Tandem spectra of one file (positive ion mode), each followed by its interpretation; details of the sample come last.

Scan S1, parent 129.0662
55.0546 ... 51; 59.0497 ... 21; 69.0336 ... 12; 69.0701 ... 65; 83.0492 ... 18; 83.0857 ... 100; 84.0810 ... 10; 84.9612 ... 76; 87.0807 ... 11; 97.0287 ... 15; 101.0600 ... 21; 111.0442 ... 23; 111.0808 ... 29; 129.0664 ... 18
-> Ion formula C5H9N2O2+; adduct and structure open. tR 395 s.

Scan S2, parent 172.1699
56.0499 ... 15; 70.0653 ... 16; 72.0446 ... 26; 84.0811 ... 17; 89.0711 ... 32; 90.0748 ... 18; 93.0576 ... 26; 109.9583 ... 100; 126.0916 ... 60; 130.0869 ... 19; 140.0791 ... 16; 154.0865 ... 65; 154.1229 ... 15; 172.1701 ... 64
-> Ion formula probably C10H22NO+. Much of the strong signal is not assigned to this ion. tR 396 s.

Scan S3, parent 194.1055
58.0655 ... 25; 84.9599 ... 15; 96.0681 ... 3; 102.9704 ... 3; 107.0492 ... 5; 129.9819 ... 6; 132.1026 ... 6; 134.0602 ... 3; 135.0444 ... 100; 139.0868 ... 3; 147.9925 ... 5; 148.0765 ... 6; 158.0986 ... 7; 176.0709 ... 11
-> By mass alone: 58.0655 C3H8N+. tR 396 s.

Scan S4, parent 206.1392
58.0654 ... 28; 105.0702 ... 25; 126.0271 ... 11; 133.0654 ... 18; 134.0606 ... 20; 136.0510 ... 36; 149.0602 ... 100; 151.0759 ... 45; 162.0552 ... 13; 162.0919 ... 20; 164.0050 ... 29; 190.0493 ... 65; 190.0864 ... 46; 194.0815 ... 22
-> Ion formula probably C9H20NO4+. This spectrum alone may not be enough to confirm it. Much of the strong signal is not assigned to this ion. tR 396 s.

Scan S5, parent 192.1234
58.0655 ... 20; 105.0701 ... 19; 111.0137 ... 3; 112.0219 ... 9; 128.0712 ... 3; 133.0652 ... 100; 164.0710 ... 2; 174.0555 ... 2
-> Ion formula probably C8H18NO4+. This spectrum alone may not be enough to confirm it. tR 398 s.

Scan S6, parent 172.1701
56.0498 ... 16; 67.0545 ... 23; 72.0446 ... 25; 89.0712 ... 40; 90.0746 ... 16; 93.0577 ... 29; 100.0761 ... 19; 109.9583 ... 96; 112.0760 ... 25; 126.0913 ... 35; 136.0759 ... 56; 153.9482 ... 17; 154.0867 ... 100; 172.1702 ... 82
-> Ion formula probably C10H22NO+. tR 399 s.

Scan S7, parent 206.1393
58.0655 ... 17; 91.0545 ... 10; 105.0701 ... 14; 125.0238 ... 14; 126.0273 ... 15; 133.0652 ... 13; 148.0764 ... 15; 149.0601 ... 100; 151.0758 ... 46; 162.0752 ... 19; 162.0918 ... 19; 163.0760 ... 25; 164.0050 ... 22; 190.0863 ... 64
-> By mass alone: 58.0655 C3H8N+. tR 400 s.

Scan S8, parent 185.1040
70.0653 ... 8 [C4H8N+]; 88.9528 ... 7; 93.0701 ... 11; 97.0649 ... 7; 108.9614 ... 9; 111.0443 ... 20; 121.0651 ... 16; 137.0606 ... 8; 139.0759 ... 19; 149.0603 ... 11; 149.0717 ... 7; 167.0706 ... 20; 170.0803 ... 100 [C6H10N4O2+•]; 185.1041 ... 80 [precursor]
-> Likely formula C7H12N4O2 ([M+H]+, ion C7H13N4O2+). Estimated probability 0.86. tR 400 s.

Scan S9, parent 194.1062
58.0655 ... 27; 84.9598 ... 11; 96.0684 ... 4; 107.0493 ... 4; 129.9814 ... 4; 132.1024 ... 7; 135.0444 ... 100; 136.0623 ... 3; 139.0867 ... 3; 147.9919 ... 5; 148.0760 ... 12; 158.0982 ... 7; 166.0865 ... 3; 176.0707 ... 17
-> By mass alone: 58.0655 C3H8N+. tR 400 s.

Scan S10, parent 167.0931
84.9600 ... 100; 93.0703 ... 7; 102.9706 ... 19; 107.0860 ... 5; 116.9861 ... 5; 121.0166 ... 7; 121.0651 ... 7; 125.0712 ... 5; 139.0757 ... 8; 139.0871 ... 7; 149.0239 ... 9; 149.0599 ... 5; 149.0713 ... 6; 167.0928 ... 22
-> Ion formula probably C7H11N4O+. Another ion of the same compound would help confirm this. Much of the strong signal is not assigned to this ion. tR 401 s.

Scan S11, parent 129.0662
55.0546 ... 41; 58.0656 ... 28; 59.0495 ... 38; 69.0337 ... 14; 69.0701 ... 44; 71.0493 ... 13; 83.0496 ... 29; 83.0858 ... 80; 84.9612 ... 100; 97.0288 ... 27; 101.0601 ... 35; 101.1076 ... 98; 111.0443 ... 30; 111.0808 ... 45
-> Likely formula C5H8N2O2 ([M+H]+, ion C5H9N2O2+). tR 401 s.

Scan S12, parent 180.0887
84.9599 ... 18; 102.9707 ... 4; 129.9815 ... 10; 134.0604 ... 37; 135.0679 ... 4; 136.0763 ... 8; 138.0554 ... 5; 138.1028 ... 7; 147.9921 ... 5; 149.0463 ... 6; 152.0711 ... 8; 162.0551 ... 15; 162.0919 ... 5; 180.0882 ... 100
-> Ion formula probably C7H10N5O+. This spectrum alone may not be enough to confirm it. tR 402 s.

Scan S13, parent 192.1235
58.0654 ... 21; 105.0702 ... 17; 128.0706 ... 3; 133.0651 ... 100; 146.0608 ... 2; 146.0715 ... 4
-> Ion formula probably C8H18NO4+. This spectrum alone may not be enough to confirm it. tR 403 s.

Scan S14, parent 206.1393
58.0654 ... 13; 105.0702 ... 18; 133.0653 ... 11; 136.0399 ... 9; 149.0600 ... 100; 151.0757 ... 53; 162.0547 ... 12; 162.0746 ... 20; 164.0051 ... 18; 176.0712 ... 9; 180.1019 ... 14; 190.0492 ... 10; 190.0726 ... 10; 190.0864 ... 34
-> By mass alone: 58.0654 C3H8N+. tR 404 s.

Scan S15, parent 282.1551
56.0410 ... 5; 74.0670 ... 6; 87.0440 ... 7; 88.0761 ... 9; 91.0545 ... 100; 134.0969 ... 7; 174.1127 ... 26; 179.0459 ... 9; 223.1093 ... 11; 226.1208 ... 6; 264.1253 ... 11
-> Tentative formulas, best first: C11H24NO7+ 0.61. Under C11H24NO7+: peaks explained: 174.1127 C8H16NO3+, 91.0545 C7H7+, 87.0440 C4H7O2+. tR 404 s.

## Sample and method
Instrument: Q Exactive
Preparation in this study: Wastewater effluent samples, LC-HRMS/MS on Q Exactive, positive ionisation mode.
Method: positive mode LC-MS/MS Q Exactive
Material: wastewater effluent
Project: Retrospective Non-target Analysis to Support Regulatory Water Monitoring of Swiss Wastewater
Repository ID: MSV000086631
